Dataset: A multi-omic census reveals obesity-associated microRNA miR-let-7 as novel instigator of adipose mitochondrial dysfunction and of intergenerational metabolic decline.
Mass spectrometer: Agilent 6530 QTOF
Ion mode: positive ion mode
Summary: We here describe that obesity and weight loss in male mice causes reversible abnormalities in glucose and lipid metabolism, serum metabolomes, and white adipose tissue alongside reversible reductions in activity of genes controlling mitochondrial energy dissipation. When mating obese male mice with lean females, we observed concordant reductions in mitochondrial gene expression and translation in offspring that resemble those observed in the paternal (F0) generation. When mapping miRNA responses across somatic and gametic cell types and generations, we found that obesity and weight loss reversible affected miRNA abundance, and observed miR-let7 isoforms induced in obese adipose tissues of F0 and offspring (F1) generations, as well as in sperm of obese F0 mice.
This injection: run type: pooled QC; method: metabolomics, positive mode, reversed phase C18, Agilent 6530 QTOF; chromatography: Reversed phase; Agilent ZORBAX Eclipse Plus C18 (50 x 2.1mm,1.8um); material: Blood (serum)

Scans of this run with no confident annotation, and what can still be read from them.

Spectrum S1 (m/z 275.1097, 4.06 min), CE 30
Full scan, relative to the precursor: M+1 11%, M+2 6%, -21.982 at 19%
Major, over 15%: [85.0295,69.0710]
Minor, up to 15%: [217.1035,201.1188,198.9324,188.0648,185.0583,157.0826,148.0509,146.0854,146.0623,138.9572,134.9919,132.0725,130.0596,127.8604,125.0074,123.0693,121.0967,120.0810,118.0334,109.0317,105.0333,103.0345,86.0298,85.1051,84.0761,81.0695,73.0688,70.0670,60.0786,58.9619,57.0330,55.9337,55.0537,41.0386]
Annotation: Small ions: 57.0330 C3H5O+, 55.0537 C4H7+. No formula scored well. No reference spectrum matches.

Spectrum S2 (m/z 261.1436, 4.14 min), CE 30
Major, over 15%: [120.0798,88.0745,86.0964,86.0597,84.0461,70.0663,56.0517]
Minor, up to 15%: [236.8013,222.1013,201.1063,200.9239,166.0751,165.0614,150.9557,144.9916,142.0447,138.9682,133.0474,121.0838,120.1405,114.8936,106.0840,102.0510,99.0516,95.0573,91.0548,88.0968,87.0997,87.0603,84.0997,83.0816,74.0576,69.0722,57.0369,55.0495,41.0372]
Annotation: Best ion formula, uncertain: C11H21N2O5+. This scan alone may not settle the call.

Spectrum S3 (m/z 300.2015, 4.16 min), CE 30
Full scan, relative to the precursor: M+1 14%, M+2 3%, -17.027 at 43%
Major, over 15%: [89.0599 [C4H9O2+ (piece *CCOCCO)],45.0342 [C2H5O+]]
Minor, up to 15%: [46.0377]
Annotation: [M+NH4]+ of C12H26O7, probably Hexaethylene glycol, OCCOCCOCCOCCOCCOCCO.
Candidates for C12H26O7 [M+NH4]+, with the chance of each: Hexaethylene glycol, OCCOCCOCCOCCOCCOCCO, p=0.90; something else, p=0.10

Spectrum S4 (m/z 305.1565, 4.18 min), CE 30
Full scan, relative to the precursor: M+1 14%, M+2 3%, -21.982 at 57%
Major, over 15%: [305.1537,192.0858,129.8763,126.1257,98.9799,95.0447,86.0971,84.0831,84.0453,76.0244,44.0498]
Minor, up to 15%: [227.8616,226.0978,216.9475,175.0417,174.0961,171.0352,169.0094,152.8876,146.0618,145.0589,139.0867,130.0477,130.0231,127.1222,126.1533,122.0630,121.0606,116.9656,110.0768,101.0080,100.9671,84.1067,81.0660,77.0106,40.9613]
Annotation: Small ions: 86.0971 C5H12N+, 84.0453 C4H6NO+, 44.0498 C2H6N+. Commonly read as 86.0971 (leucine or isoleucine immonium), 84.0453 (glutamate or glutamine fragment), though other structures fit. No formula scored well. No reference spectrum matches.

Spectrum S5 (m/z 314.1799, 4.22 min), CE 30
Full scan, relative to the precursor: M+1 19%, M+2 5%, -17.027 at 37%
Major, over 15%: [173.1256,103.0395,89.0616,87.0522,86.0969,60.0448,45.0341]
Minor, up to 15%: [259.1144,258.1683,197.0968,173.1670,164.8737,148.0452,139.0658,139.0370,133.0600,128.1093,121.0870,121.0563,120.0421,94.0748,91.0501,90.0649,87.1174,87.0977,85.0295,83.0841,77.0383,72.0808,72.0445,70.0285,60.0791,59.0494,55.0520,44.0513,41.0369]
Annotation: Candidate ion formulas, none certain: C12H28NO8+, score 0.53. Under C12H28NO8+: fragment formulas: 103.0395 C4H7O3+, 59.0494 C3H7O+, 45.0341 C2H5O+. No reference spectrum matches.

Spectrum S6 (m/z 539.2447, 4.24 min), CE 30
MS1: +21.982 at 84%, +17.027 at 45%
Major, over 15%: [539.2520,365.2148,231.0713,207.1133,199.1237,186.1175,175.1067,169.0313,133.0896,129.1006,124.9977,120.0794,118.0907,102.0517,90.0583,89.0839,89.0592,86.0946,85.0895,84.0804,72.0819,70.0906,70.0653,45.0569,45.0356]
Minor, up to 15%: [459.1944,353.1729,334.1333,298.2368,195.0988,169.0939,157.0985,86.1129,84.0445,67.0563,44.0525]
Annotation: Small ions: 89.0592 C4H9O2+, 84.0804 C5H10N+, 84.0445 C4H6NO+, 70.0653 C4H8N+. Commonly read as 89.0592 (polyethylene glycol unit), 84.0804 (lysine or pipecolate immonium), 70.0653 (proline immonium), though other structures fit. No formula scored well. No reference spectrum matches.

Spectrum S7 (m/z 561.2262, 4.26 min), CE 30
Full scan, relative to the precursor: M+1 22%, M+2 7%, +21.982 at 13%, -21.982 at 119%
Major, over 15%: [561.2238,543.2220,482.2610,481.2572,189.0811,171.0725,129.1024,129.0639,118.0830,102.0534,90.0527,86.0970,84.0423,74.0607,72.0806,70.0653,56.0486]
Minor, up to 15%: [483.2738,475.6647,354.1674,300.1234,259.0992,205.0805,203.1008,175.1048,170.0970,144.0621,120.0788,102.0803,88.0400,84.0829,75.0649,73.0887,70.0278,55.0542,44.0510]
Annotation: Small ions: 170.0970 C12H12N+, 129.1024 C6H13N2O+, 88.0400 C3H6NO2+, 86.0970 C5H12N+, 74.0607 C3H8NO+, 72.0806 C4H10N+, 70.0653 C4H8N+, 55.0542 C4H7+. Commonly read as 86.0970 (leucine or isoleucine immonium), 70.0653 (proline immonium), though other structures fit. No formula scored well. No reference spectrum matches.

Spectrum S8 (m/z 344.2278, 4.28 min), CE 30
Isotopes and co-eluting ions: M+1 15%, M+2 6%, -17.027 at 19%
Major, over 15%: [89.0608 [C4H9O2+ (piece *CCOCCO)],45.0340 [C2H5O+]]
Minor, up to 15%: [303.1470,261.1329,243.1231,185.1047,133.0875,131.0260,90.0649,86.0992,46.0369]
Annotation: [M+NH4]+ of C14H30O8, probably heptaethylene glycol, OCCOCCOCCOCCOCCOCCOCCO. This scan alone may not settle the call.
Candidates for C14H30O8 [M+NH4]+, with the chance of each: heptaethylene glycol, OCCOCCOCCOCCOCCOCCOCCO, p=0.81; something else, p=0.19

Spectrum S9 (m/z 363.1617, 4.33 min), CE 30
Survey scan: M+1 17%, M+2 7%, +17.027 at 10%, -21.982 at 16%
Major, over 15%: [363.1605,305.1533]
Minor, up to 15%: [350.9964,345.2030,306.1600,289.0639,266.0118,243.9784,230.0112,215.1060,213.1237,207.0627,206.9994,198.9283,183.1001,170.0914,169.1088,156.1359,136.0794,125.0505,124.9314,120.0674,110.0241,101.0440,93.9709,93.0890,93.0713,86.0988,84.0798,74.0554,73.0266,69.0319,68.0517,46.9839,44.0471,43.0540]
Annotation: Small ions: 110.0241 C5H4NO2+, 43.0540 C3H7+. No formula scored well. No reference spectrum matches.

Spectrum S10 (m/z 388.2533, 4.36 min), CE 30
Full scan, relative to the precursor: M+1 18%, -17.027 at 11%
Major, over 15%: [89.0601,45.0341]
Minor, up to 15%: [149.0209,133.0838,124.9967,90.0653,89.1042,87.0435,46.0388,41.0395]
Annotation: Small ions: 89.0601 C4H9O2+, 45.0341 C2H5O+. Commonly read as 89.0601 (polyethylene glycol unit), though other structures fit. No formula scored well. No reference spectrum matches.

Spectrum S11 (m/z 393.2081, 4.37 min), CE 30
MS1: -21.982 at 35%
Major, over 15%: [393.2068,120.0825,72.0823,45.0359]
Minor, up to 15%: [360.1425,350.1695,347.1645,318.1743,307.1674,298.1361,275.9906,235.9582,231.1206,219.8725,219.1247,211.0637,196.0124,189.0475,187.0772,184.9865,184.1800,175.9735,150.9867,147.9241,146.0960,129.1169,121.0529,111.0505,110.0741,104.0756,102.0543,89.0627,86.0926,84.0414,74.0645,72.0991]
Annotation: Small ions: 146.0960 C10H12N+, 102.0543 C4H8NO2+. No formula scored well. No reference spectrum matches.

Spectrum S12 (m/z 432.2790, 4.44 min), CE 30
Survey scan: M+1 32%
Major, over 15%: [89.0598 [C4H9O2+],72.0789,45.0345 [C2H5O+]]
Minor, up to 15%: [331.0262,293.0486,247.0916,231.1121,226.9538,226.1231,212.1513,197.1441,197.1153,186.0378,185.1026,159.0281 [C6H7O5+],149.0186,145.0531,144.0948,136.0901,133.0873,131.0615,125.0178,124.9953,120.0850,116.0625,115.0805,114.0610,90.0624,87.0438 [C4H7O2+],86.1211,86.0963,85.0279 [C4H5O2+],84.0830,60.0432,46.0358,43.0178]
Annotation: Tentatively Nonaethylene glycol, OCCOCCOCCOCCOCCOCCOCCOCCOCCO (C18H38O10, [M+NH4]+). This spectrum alone may not be enough to confirm it.
Candidates for C18H38O10 [M+NH4]+, with the chance of each: Nonaethylene glycol, OCCOCCOCCOCCOCCOCCOCCOCCOCCO, p=0.52; something else, p=0.48

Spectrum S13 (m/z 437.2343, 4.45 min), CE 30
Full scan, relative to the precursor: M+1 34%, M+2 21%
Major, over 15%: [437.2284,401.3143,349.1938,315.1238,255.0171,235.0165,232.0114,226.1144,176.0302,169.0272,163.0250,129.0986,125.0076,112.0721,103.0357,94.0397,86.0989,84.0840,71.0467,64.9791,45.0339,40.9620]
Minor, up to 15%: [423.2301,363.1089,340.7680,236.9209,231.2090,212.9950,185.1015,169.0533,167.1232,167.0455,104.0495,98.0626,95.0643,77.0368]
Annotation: Small ions: 104.0495 C7H6N+, 94.0397 C4H4N3+, 45.0339 C2H5O+. No formula scored well. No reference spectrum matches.

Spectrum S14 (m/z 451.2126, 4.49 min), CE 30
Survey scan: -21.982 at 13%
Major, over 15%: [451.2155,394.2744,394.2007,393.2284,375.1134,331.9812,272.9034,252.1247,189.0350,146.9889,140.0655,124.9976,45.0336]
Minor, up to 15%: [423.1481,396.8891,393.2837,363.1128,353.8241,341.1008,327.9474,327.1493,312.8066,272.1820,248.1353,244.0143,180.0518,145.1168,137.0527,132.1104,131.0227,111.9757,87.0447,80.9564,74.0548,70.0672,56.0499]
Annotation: Neutral losses: C8H13NO5 to 248.1353. Small ions: 87.0447 C4H7O2+, 56.0499 C3H6N+, 45.0336 C2H5O+. No formula scored well. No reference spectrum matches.

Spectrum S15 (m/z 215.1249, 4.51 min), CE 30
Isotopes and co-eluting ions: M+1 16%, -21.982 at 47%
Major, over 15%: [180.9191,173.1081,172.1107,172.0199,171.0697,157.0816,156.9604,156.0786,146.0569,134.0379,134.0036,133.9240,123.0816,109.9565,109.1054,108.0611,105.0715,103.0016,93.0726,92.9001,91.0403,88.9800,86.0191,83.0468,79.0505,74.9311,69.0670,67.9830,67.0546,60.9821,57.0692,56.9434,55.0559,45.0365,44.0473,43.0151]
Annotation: Best ion formula, uncertain: C9H20NaO4+. This ion alone may not settle the call. Some main peaks are unassigned, so the spectrum may be mixed.

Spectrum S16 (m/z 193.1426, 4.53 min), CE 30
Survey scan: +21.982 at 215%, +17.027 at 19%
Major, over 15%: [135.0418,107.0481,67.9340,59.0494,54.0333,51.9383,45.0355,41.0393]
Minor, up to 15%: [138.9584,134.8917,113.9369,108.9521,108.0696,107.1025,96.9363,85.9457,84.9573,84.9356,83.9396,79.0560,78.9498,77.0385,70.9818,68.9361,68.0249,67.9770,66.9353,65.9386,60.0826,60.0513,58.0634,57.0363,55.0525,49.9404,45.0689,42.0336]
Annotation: Best ion formula, uncertain: C9H21O4+. Some main peaks are unassigned, so the spectrum may be mixed.
